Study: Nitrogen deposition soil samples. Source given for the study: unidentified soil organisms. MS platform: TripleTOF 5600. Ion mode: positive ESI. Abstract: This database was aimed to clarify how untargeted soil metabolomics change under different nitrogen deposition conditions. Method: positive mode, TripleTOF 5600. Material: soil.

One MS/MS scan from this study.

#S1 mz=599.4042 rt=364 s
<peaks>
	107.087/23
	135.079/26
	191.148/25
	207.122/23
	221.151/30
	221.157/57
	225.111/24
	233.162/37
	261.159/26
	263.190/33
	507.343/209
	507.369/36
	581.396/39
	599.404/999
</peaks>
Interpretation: Neutral losses: H2O to 581.396. Low-mass fragments fit 107.087 C8H11+.
